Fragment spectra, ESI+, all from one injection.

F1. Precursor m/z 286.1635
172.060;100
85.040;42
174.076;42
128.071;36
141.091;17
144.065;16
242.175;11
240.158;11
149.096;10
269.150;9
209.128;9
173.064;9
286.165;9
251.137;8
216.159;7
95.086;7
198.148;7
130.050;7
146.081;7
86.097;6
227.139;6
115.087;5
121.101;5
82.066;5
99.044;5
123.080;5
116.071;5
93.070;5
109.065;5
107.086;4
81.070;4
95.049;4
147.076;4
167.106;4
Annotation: Ion C14H24NO5+, likely [M+H]+ of C14H23NO5; structure open. Class: Carboxylic acids and derivatives. This scan alone may not settle the call. Confidence 0.83. It comes off at 2.2 min.
Peak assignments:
286.165 precursor
242.175 C13H24NO3+ (loss of CO2)
240.158 C13H22NO3+ (loss of CH2O2)
216.159 C11H22NO3+ (loss of C3H2O2)
198.148 C11H20NO2+ (loss of C3H4O3)
174.076 C7H12NO4+ (loss of C7H12O)
172.060 C7H10NO4+ (loss of C7H14O)
167.106 C10H15O2+ (loss of C4H9NO3)
149.096 C10H13O+ (loss of C4H11NO4)
146.081 C6H12NO3+ (loss of C8H12O2)
144.065 C6H10NO3+ (loss of C8H14O2)
141.091 C8H13O2+ (loss of C6H11NO3)
130.050 C5H8NO3+ (loss of C9H16O2)
128.071 C6H10NO2+ (loss of C8H14O3)
123.080 C8H11O+ (loss of C6H13NO4)
121.101 C9H13+ (loss of C5H11NO5)
116.071 C5H10NO2+ (loss of C9H14O3)
109.065 C7H9O+ (loss of C7H15NO4)
107.086 C8H11+ (loss of C6H13NO5)
99.044 C5H7O2+ (loss of C9H17NO3)
95.086 C7H11+ (loss of C7H13NO5)
95.049 C6H7O+ (loss of C8H17NO4)
93.070 C7H9+ (loss of C7H15NO5)
86.097 C5H12N+
82.066 C5H8N+
81.070 C6H9+

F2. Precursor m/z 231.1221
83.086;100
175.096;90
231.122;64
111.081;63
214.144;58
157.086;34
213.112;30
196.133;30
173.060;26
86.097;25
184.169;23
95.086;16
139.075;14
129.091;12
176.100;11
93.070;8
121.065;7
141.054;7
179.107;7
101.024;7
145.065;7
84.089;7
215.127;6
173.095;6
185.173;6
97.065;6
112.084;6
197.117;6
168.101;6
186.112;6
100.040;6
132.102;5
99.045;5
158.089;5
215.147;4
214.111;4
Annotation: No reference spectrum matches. No confident formula. Neutral losses: H2O to 213.112. By mass alone: 111.081 C7H11O+, 101.024 C4H5O3+, 97.065 C6H9O+, 95.086 C7H11+, 93.070 C7H9+, 86.097 C5H12N+, 83.086 C6H11+. Possible markers: 86.097 (leucine or isoleucine immonium). It comes off at 2.2 min.

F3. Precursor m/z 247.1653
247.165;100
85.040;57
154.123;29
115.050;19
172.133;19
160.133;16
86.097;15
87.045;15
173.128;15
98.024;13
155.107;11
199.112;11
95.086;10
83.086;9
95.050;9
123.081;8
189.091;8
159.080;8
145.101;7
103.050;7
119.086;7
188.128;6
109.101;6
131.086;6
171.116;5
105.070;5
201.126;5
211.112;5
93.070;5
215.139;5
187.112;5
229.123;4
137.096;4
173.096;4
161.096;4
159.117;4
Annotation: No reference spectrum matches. Tentative formulas, best first: C11H23N2O4+ (score 0.34, explains 84%). Neutral losses: C2H5NO2 to 172.133. By mass alone: 115.050 C4H7N2O2+, 109.101 C8H13+, 95.086 C7H11+, 95.050 C6H7O+, 93.070 C7H9+, 87.045 C4H7O2+, 86.097 C5H12N+, 85.040 C3H5N2O+, 83.086 C6H11+. Possible markers: 86.097 (leucine or isoleucine immonium). It comes off at 2.2 min.

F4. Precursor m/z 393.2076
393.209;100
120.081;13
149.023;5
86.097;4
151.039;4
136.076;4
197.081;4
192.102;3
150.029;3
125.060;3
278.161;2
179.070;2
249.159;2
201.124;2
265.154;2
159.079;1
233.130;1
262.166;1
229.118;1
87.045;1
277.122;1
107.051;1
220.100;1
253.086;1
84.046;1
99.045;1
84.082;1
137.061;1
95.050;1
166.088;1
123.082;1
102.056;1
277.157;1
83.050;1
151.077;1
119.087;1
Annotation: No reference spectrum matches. No confident formula. By mass alone: 120.081 C8H10N+, 86.097 C5H12N+. Possible markers: 120.081 (phenylalanine immonium), 86.097 (leucine or isoleucine immonium). It comes off at 2.2 min.

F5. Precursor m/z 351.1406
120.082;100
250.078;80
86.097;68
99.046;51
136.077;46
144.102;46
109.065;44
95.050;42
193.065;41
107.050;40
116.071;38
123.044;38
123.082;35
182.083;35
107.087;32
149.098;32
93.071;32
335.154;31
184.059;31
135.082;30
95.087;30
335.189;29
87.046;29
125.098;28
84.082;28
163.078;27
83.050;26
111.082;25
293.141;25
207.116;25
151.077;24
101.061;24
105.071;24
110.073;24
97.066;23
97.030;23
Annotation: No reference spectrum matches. No confident formula. By mass alone: 116.071 C5H10NO2+, 109.065 C7H9O+, 107.050 C7H7O+, 95.050 C6H7O+, 86.097 C5H12N+. Possible markers: 86.097 (leucine or isoleucine immonium). It comes off at 2.2 min.

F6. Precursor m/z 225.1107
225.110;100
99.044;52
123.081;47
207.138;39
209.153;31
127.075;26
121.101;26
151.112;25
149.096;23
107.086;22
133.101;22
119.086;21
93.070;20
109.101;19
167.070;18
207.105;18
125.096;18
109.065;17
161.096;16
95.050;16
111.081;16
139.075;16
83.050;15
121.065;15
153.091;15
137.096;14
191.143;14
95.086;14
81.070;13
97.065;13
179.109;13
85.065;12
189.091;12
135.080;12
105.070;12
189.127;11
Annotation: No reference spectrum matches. No confident formula. Neutral losses: 2 H2O to 189.091, CH2O2 + H2O to 161.096, C2H2O3 to 151.112. By mass alone: 133.101 C10H13+, 121.101 C9H13+, 119.086 C9H11+, 111.081 C7H11O+, 109.101 C8H13+, 109.065 C7H9O+, 107.086 C8H11+, 105.070 C8H9+, 99.044 C5H7O2+, 97.065 C6H9O+, 95.086 C7H11+, 95.050 C6H7O+, 93.070 C7H9+, 85.065 C5H9O+, 83.050 C5H7O+, 81.070 C6H9+. It comes off at 2.2 min.

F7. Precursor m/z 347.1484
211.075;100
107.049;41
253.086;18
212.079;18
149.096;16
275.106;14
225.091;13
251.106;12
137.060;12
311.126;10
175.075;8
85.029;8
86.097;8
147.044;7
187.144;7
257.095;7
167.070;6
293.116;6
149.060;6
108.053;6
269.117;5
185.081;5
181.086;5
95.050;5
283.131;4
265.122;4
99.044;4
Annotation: Tentatively Oc1ccc2cc1-c1cc(ccc1O)CC(O)C(O)CC(O)C(O)C2 or a related isomer (C19H22O6, [M+H]+). Confidence 0.51. It comes off at 2.2 min.
Candidates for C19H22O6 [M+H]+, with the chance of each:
Oc1ccc2cc1-c1cc(ccc1O)CC(O)C(O)CC(O)C(O)C2 0.35
Oc1ccc2cc1-c1cc(ccc1O)CC(O)C(O)C(O)CC(O)C2 0.10
not listed 0.55
Peak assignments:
311.126 C19H19O4+ (loss of 2 H2O)
293.116 C19H17O3+ (loss of 3 H2O)
283.131 C18H19O3+ (loss of CH2O2 + H2O)
275.106 C19H15O2+ (loss of H8O4)
269.117 C17H17O3+ (loss of C2H6O3)
265.122 C18H17O2+ (loss of CH6O4)
257.095 C19H13O+ (loss of H10O5)
253.086 C16H13O3+ (loss of C3H10O3)
251.106 C17H15O2+ (loss of C2H8O4)
225.091 C15H13O2+ (loss of C4H10O4)
211.075 C14H11O2+ (loss of C5H12O4)
185.081 C9H13O4+ (loss of C10H10O2)
181.086 C10H13O3+ (loss of C9H10O3)
175.075 C11H11O2+ (loss of C8H12O4)
167.070 C9H11O3+ (loss of C10H12O3)
149.096 C10H13O+ (loss of C9H10O5)
149.060 C9H9O2+ (loss of C10H14O4)
147.044 C9H7O2+
137.060 C8H9O2+
107.049 C7H7O+
99.044 C5H7O2+
95.050 C6H7O+
85.029 C4H5O2+

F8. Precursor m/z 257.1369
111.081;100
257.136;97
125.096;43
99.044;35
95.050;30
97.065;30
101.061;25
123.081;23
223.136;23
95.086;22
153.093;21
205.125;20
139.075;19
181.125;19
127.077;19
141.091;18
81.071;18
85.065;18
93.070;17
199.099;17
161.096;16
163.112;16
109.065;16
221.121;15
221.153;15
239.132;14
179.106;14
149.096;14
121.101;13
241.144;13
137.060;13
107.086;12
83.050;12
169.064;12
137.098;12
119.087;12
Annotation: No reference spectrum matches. No confident formula. Neutral losses: C5H8O4 to 125.096. By mass alone: 121.101 C9H13+, 111.081 C7H11O+, 109.065 C7H9O+, 107.086 C8H11+, 99.044 C5H7O2+, 97.065 C6H9O+, 95.086 C7H11+, 95.050 C6H7O+, 93.070 C7H9+, 85.065 C5H9O+, 81.071 C6H9+. It comes off at 2.2 min.

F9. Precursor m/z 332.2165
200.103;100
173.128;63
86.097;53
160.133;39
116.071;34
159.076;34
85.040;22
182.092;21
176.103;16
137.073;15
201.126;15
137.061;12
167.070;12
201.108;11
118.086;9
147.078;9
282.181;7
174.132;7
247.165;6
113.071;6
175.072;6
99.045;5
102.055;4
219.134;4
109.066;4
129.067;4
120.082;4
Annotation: Ion formula probably C15H30N3O5+. This scan alone may not settle the call. Confidence 0.70. It comes off at 2.2 min.
Peak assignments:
282.181 C14H24N3O3+ (loss of CH6O2)
247.165 C11H23N2O4+ (loss of C4H7NO)
219.134 C9H19N2O4+ (loss of C6H11NO)
200.103 C8H14N3O3+ (loss of C7H16O2)
182.092 C8H12N3O2+ (loss of C7H18O3)
176.103 C6H14N3O3+ (loss of C9H16O2)
175.072 C6H11N2O4+ (loss of C9H19NO)
173.128 C8H17N2O2+ (loss of C7H13NO3)
167.070 C9H11O3+ (loss of C6H19N3O2)
160.133 C8H18NO2+ (loss of C7H12N2O3)
159.076 C6H11N2O3+ (loss of C9H19NO2)
118.086 C5H12NO2+
116.071 C5H10NO2+
113.071 C5H9N2O+
102.055 C4H8NO2+
99.045 C5H7O2+
86.097 C5H12N+
85.040 C3H5N2O+

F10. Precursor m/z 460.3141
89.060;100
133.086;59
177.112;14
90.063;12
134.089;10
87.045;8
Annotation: [M+NH4]+ of C20H42O10; best candidate, uncertain: PEG-10EO, CCOCCOCCOCCOCCOCCOCCOCCOCCOCCO. Class: Organooxygen compounds. Confidence 0.54. It comes off at 2.2 min.
Candidates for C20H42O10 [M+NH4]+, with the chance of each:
PEG-10EO, CCOCCOCCOCCOCCOCCOCCOCCOCCOCCO 0.54
not listed 0.46
Peak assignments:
177.112 C8H17O4+
133.086 C6H13O3+
89.060 C4H9O2+
87.045 C4H7O2+

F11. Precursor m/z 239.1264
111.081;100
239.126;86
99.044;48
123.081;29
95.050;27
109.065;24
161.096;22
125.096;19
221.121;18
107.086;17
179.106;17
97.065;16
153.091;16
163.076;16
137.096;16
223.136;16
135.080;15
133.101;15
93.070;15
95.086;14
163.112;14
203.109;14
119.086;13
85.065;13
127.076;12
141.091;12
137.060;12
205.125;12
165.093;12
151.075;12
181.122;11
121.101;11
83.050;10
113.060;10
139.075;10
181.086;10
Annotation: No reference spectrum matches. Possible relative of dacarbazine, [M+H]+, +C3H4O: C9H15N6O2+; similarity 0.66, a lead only. Tentative formulas, best first: C13H19O4+ (score 0.28, explains 91%). Neutral losses: C2H4O2 to 179.106. By mass alone: 133.101 C10H13+, 127.076 C7H11O2+, 121.101 C9H13+, 119.086 C9H11+, 111.081 C7H11O+, 109.065 C7H9O+, 107.086 C8H11+, 99.044 C5H7O2+, 97.065 C6H9O+, 95.086 C7H11+, 95.050 C6H7O+, 93.070 C7H9+, 85.065 C5H9O+, 83.050 C5H7O+. It comes off at 2.2 min.

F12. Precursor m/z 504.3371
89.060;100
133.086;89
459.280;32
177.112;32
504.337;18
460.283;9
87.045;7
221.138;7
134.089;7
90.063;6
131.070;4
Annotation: [M+NH4]+ of C22H46O11; best candidate, uncertain: CCOCCOCCOCCOCCOCCOCCOCCOCCOCCOCCO. Class: Organooxygen compounds. Confidence 0.64. It comes off at 2.2 min.
Candidates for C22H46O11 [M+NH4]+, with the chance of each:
CCOCCOCCOCCOCCOCCOCCOCCOCCOCCOCCO 0.64
OCCOCCOCCOCCOCCCCOCCOCCOCCOCCOCCO 0.03
not listed 0.33
Peak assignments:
504.337 precursor
459.280 C20H43O11+ (loss of C2H7N)
221.138 C10H21O5+
177.112 C8H17O4+
133.086 C6H13O3+
131.070 C6H11O3+
89.060 C4H9O2+
87.045 C4H7O2+

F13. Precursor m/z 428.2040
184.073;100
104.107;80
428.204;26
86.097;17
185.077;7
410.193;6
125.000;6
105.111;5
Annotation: Probably LPC 9:1;O2, C17H34NO9P, as [M+H]+. Confidence 0.77. It comes off at 2.3 min.
Peak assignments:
428.204 precursor
410.193 C17H33NO8P+ (loss of H2O)
184.073 C5H15NO4P+
125.000 C2H6O4P+
104.107 C5H14NO+
86.097 C5H12N+

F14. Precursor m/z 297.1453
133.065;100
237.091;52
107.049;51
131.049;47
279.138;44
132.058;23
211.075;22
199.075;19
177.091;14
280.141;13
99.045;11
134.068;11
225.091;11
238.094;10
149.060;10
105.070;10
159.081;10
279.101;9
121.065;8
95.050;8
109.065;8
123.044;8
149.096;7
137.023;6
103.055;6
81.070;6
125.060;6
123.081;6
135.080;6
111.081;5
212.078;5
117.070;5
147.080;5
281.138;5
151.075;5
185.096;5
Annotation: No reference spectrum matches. No confident formula. By mass alone: 125.060 C7H9O2+, 117.070 C9H9+, 111.081 C7H11O+, 109.065 C7H9O+, 107.049 C7H7O+, 105.070 C8H9+, 103.055 C8H7+, 99.045 C5H7O2+, 95.050 C6H7O+, 81.070 C6H9+. It comes off at 2.3 min.

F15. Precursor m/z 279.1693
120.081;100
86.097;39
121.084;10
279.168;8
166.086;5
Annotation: Tentatively H-Phe-Leu-OH, CC(C)CC(NC(=O)C(N)Cc1ccccc1)C(=O)O or a related isomer (C15H22N2O3, [M+H]+). Class: Carboxylic acids and derivatives. Confidence 0.55. It comes off at 2.3 min.
Peak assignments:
279.168 precursor
166.086 C9H12NO2+ (loss of C6H11NO)
120.081 C8H10N+ (loss of C7H13NO3)
86.097 C5H12N+ (loss of C10H11NO3)

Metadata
Source: Homo sapiens
Mass spectrometer: Q Exactive
Sample: material: skin swab
Title: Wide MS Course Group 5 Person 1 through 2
